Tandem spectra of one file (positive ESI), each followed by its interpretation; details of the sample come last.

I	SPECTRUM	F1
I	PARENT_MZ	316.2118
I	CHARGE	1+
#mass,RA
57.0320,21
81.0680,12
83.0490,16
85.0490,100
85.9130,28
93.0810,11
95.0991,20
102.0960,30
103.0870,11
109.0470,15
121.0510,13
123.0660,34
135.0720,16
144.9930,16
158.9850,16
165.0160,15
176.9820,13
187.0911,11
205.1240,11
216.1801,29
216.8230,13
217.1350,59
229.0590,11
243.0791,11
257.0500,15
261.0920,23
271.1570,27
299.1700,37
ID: The ion is C16H30NO5+. A better scan would help confirm this. Some main peaks are unassigned, so the spectrum may be mixed. Retention time: 11.1 min.

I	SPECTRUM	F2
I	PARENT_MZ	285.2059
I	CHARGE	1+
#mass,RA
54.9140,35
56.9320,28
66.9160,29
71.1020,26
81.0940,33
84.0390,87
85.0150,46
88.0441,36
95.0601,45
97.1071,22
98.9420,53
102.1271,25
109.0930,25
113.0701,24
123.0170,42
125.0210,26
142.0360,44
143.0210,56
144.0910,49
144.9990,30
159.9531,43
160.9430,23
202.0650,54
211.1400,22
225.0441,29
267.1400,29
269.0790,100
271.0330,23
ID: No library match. No confident formula. Retention time: 11.1 min.

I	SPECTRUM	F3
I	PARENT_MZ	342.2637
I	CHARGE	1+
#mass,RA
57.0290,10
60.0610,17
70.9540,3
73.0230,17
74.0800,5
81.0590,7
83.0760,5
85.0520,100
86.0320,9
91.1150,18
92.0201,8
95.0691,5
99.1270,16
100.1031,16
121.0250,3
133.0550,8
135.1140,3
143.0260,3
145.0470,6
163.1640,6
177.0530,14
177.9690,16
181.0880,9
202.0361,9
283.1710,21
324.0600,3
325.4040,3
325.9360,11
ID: The ion is C19H36NO4+. A better scan would help confirm this. Retention time: 11.1 min.

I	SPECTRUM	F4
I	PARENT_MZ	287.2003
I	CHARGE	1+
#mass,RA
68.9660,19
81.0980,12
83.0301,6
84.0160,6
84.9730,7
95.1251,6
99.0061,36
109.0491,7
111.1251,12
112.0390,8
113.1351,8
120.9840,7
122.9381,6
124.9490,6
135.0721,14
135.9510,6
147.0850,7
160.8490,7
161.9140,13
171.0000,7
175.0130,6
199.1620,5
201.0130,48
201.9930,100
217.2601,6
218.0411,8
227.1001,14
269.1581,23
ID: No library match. No confident formula. Retention time: 11.1 min.

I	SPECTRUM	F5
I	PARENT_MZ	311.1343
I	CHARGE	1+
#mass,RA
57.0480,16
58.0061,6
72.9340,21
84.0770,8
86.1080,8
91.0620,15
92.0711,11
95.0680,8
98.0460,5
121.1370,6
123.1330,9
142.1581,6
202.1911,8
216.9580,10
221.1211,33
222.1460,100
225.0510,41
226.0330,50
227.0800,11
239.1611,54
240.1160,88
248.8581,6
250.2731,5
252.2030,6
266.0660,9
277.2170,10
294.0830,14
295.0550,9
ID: Reads as siloxane background ion. A better scan would help confirm this. Retention time: 11.1 min.

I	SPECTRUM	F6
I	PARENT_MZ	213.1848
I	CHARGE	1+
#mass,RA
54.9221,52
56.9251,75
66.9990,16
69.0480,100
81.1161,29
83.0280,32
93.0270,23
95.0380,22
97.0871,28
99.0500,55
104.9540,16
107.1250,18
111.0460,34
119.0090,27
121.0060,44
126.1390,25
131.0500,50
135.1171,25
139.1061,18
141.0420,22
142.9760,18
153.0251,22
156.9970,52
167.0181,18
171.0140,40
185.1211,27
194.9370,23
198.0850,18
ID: Ion formula probably C13H25O2+. Some main peaks are unassigned, so the spectrum may be mixed. Retention time: 11.1 min.

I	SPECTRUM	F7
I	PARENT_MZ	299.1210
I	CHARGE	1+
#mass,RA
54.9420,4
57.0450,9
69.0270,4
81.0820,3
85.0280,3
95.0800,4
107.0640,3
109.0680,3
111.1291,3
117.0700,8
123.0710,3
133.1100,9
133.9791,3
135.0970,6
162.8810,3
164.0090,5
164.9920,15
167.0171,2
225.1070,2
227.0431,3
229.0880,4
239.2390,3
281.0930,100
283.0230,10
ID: The ion is C17H19N2OS+. A better scan would help confirm this. Some main peaks are unassigned, so the spectrum may be mixed. Retention time: 11.1 min.

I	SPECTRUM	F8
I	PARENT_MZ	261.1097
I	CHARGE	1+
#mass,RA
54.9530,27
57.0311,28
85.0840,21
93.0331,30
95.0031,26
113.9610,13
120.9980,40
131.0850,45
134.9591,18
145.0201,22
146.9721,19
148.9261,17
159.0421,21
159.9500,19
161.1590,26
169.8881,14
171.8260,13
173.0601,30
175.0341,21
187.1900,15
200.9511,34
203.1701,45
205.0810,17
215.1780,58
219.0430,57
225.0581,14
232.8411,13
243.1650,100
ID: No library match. No confident formula. Retention time: 11.1 min.

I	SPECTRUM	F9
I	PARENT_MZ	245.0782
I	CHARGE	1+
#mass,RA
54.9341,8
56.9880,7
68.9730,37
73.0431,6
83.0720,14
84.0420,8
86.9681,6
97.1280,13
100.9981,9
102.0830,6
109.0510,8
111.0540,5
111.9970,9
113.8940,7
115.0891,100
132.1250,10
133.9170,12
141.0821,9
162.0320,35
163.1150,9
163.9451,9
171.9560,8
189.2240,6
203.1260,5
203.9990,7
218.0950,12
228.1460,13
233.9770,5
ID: Ion formula probably C12H14NaO4+. A better scan would help confirm this. Some main peaks are unassigned, so the spectrum may be mixed. Retention time: 11.1 min.

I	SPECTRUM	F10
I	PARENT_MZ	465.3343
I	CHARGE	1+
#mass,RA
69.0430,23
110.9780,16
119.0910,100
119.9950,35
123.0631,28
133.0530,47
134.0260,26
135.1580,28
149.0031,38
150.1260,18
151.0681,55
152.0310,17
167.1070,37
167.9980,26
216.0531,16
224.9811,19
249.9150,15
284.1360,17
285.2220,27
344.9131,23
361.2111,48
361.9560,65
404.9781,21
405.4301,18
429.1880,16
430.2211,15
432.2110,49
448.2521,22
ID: Ion formula probably C26H50KO4+. This ion alone may not settle the call. Some main peaks are unassigned, so the spectrum may be mixed. Retention time: 11.1 min.

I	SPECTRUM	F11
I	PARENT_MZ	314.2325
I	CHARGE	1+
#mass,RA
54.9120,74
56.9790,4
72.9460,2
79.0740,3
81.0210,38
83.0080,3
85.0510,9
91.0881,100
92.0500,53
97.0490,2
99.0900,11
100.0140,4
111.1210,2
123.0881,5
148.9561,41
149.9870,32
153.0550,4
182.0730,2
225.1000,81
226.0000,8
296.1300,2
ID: Ion formula probably C17H32NO4+. A better scan would help confirm this. Some main peaks are unassigned, so the spectrum may be mixed. Retention time: 11.1 min.

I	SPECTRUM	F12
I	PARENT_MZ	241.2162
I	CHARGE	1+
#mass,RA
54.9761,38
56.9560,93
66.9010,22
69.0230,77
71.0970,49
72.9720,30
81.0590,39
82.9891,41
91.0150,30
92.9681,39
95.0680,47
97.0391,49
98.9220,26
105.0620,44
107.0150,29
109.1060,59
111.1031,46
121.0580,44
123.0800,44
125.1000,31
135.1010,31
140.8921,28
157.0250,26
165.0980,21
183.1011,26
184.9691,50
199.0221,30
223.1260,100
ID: Ion formula probably C15H29O2+. Retention time: 11.1 min.

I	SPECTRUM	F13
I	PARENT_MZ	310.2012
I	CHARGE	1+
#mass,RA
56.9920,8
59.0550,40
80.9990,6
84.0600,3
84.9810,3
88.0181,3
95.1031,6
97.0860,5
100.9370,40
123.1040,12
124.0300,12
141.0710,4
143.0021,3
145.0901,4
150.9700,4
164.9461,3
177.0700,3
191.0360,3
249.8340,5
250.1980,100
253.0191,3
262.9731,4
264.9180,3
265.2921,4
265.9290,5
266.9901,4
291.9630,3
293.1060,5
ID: Ion formula probably C17H28NO4+. Some main peaks are unassigned, so the spectrum may be mixed. Retention time: 11.1 min.

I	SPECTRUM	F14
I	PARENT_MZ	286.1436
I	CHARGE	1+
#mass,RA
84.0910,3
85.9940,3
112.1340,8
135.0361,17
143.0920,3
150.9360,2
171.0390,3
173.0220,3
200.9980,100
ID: The ion is C17H20NO3+. A better scan would help confirm this. Some main peaks are unassigned, so the spectrum may be mixed. Retention time: 11.1 min.

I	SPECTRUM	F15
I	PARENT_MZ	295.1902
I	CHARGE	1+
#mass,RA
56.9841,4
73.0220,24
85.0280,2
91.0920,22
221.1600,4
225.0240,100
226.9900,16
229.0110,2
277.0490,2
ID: Reads as siloxane background ion. A better scan would help confirm this. Retention time: 11.1 min.

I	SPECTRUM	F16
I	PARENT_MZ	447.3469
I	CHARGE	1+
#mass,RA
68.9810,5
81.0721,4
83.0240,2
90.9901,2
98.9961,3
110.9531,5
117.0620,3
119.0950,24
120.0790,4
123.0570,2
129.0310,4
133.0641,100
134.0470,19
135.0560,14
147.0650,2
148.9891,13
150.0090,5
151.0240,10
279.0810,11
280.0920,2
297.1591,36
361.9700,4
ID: Ion formula probably C28H47O4+. Some main peaks are unassigned, so the spectrum may be mixed. Retention time: 11.1 min.

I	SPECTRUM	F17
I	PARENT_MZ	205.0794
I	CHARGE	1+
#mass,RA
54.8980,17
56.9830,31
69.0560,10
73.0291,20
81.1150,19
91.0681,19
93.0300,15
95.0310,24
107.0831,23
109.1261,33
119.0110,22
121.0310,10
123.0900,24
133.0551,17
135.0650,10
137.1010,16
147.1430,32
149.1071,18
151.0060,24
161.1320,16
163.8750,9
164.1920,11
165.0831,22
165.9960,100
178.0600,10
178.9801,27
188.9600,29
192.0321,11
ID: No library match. No confident formula. Retention time: 11.1 min.

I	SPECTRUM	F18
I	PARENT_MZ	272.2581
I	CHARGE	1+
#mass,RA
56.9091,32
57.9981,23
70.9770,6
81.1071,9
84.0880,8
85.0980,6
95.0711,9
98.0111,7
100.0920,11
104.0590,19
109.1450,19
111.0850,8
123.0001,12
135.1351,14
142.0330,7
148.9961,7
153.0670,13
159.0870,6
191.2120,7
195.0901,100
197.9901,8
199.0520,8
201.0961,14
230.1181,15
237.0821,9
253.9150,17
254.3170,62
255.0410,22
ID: Ion formula probably C16H34NO2+. Some main peaks are unassigned, so the spectrum may be mixed. Retention time: 11.1 min.

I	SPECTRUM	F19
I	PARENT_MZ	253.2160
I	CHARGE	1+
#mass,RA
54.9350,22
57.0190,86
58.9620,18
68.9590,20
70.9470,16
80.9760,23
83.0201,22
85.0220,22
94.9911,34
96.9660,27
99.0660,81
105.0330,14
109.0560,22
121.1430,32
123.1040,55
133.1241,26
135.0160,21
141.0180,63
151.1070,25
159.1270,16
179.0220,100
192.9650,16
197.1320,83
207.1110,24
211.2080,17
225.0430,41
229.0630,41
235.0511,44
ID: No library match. No confident formula. Retention time: 11.1 min.

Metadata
Source: Homo sapiens
Acquired on: Orbitrap Eclipse
Material: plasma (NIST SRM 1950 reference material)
Method: MS/MS in quadrupole linear ion trap
Data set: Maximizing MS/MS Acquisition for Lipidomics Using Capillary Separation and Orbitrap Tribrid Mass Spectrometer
Tags: lipidomics, nanoLC, tribrid instrument
Accession: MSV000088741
